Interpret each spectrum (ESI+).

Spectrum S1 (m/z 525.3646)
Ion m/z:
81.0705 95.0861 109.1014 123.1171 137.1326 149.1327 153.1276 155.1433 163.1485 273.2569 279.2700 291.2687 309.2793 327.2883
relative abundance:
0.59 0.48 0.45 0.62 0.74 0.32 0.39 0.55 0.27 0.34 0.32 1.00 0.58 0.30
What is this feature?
Small ions: 163.1485 C12H19+, 155.1433 C10H19O+, 153.1276 C10H17O+, 149.1327 C11H17+, 137.1326 C10H17+, 123.1171 C9H15+, 109.1014 C8H13+, 95.0861 C7H11+, 81.0705 C6H9+. Formula candidates: C27H49N4O6+ (100% of fragment height). Eluted at 316 s.

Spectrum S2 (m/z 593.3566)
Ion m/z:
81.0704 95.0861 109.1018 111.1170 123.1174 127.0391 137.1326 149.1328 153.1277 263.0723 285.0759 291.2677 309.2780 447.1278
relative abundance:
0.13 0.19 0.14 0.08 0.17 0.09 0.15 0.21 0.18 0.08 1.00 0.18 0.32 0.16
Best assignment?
Tentative composition C29H53O12+. This scan alone may not settle the call. Eluted at 317 s.
Peaks:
81.0704 C6H9+
95.0861 C7H11+
109.1018 C8H13+
111.1170 C8H15+
123.1174 C9H15+
127.0391 C6H7O3+
137.1326 C10H17+
149.1328 C11H17+
153.1277 C10H17O+
285.0759 C16H13O5+
291.2677 C20H35O+
309.2780 C20H37O2+

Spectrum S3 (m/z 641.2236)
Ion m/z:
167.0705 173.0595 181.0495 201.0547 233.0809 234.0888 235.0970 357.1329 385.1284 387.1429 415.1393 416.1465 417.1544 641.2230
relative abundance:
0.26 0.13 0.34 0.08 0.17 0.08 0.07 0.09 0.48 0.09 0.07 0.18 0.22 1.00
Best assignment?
Tentative composition C33H37O13+. Eluted at 319 s.
Peaks:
167.0705 C9H11O3+
173.0595 C11H9O2+
181.0495 C9H9O4+
201.0547 C12H9O3+
233.0809 C13H13O4+
234.0888 C13H14O4+•
235.0970 C13H15O4+
357.1329 C20H21O6+
385.1284 C21H21O7+
387.1429 C21H23O7+
415.1393 C22H23O8+
416.1465 C22H24O8+•
417.1544 C22H25O8+
641.2230 C33H37O13+ precursor

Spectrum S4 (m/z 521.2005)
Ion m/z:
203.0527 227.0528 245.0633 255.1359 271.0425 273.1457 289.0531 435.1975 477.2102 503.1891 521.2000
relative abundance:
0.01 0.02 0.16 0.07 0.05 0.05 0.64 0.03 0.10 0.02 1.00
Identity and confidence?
C24H34NaO11+; most likely C24H34O11 as [M+Na]+. No structure assigned. Eluted at 321 s.
Peaks:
245.0633 C8H14NaO7+
255.1359 C15H20NaO2+
271.0425 C9H12NaO8+
273.1457 C15H22NaO3+
289.0531 C9H14NaO9+
435.1975 C21H32NaO8+ loss of C3H2O3
477.2102 C23H34NaO9+ loss of CO2
521.2000 C24H34NaO11+ precursor

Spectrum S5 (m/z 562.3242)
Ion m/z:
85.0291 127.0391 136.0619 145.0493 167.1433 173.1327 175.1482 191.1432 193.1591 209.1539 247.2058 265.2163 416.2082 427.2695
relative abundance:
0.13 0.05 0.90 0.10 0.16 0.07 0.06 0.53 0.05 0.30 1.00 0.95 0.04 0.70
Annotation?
Tentative composition C27H48NO11+. This scan alone may not settle the call. Eluted at 321 s.
Peaks:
85.0291 C4H5O2+
127.0391 C6H7O3+
145.0493 C6H9O4+
167.1433 C11H19O+
173.1327 C13H17+
175.1482 C13H19+
191.1432 C13H19O+
193.1591 C13H21O+
209.1539 C13H21O2+
247.2058 C17H27O+
265.2163 C17H29O2+
427.2695 C23H39O7+ loss of C4H9NO4

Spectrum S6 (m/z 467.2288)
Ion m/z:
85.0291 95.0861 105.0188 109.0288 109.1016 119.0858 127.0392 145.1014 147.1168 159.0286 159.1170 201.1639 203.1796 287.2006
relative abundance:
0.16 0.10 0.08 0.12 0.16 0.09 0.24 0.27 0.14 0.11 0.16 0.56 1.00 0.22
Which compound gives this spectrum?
Tentative composition C24H35O9+. This ion alone may not settle the call. Eluted at 322 s.
Peaks:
85.0291 C4H5O2+
95.0861 C7H11+
105.0188 C3H5O4+
109.0288 C6H5O2+
109.1016 C8H13+
119.0858 C9H11+
127.0392 C6H7O3+
145.1014 C11H13+
147.1168 C11H15+
159.0286 C6H7O5+
159.1170 C12H15+
201.1639 C15H21+
203.1796 C15H23+
287.2006 C19H27O2+ loss of C5H8O7

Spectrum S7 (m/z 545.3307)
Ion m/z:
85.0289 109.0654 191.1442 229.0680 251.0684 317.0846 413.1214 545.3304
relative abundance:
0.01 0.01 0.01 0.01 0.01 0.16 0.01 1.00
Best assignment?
Formula candidates: C26H50NaO10+ (88% of fragment height). Eluted at 324 s.

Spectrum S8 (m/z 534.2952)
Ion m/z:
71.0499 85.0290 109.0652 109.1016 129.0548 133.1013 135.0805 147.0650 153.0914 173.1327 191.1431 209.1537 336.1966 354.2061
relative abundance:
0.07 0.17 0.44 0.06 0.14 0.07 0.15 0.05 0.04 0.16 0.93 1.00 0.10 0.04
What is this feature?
Small ions: 173.1327 C13H17+, 135.0805 C9H11O+, 133.1013 C10H13+, 129.0548 C6H9O3+, 109.1016 C8H13+, 109.0652 C7H9O+, 85.0290 C4H5O2+, 71.0499 C4H7O+. Formula candidates: C29H45NO6P+ (100% of fragment height). Eluted at 324 s.

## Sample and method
Organism or sample type: Arnoglossum plantagineum
Mass spectrometer: Orbitrap Fusion
Setting: botanical garden, adult live plants
Material: leaf
Data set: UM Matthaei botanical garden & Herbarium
